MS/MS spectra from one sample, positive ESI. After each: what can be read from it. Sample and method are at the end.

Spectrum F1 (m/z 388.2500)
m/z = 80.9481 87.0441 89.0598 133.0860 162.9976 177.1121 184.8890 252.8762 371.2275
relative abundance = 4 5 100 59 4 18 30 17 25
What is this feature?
Fragments with one fitting formula: 133.0860 C6H13O3+, 89.0598 C4H9O2+, 87.0441 C4H7O2+. Ranked ion formulas (unconfirmed): C20H38NO4S+ (score 0.27, explains 48%). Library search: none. Eluted at 428 s.

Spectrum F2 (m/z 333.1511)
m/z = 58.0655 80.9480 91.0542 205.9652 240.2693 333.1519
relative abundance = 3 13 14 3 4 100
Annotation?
The ion is C13H26NaO8+. Another ion of the same compound would help confirm this. Eluted at 432 s.

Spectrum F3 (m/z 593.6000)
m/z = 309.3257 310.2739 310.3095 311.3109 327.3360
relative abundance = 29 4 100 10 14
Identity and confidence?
[M+H]+ of C38H76N2O2; probably CCCCCCCCCCCCCCCCCC(=O)NCCNC(=O)CCCCCCCCCCCCCCCCC or a near isomer. (p = 0.75). Eluted at 431 s.
Annotated peaks: 309.3257 C20H41N2+; 310.2739 C19H36NO2+; 310.3095 C20H40NO+; 327.3360 C20H43N2O+
Candidates for C38H76N2O2 [M+H]+, with the chance of each: 0.75 CCCCCCCCCCCCCCCCCC(=O)NCCNC(=O)CCCCCCCCCCCCCCCCC; 0.25 other

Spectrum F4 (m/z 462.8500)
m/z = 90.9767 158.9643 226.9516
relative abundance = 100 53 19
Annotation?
Likely salt cluster ion: C4H8O10Cl2Na6K+. (p = 0.87). Eluted at 429 s.

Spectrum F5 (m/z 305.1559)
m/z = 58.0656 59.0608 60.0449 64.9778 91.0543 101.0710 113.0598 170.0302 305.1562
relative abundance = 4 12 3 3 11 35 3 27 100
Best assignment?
The ion is C12H26NaO7+. Another ion of the same compound would help confirm this. Eluted at 430 s.

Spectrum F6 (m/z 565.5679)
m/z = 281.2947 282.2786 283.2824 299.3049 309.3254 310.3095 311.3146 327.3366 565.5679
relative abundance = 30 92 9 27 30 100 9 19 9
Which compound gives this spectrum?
[M+H]+ of C36H72N2O2; probably N-[2-(hexadecanoylamino)ethyl]octadecanamide, CCCCCCCCCCCCCCCCCC(=O)NCCNC(=O)CCCCCCCCCCCCCCC or a near isomer. Likely class: Fatty Acyls. (p = 0.73). Eluted at 428 s.
Annotated peaks: 281.2947 C18H37N2+; 282.2786 C18H36NO+; 299.3049 C18H39N2O+; 309.3254 C20H41N2+; 310.3095 C20H40NO+; 327.3366 C20H43N2O+; 565.5679 precursor
Candidates for C36H72N2O2 [M+H]+, with the chance of each: 0.73 N-[2-(hexadecanoylamino)ethyl]octadecanamide, CCCCCCCCCCCCCCCCCC(=O)NCCNC(=O)CCCCCCCCCCCCCCC; 0.27 other

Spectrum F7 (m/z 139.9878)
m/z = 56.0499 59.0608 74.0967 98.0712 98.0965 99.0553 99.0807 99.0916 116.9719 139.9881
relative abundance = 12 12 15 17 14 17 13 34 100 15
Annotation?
Likely nickel adduct ion: NiC4H6N2+. (p = 0.60). Eluted at 428 s.

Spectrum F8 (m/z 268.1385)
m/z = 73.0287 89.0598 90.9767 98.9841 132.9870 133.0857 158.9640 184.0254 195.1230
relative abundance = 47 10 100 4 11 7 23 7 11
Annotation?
The ion is C10H22NO7+. This scan alone may not settle the call. Some main peaks are unassigned, so the spectrum may be mixed. Eluted at 428 s.

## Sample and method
Source given for the study: environmental samples
MS platform: Q Exactive
Preparation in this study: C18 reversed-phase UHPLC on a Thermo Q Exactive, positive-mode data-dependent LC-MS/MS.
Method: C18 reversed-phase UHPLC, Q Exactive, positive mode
Dataset: EMP 500 Metabolomics
Keywords: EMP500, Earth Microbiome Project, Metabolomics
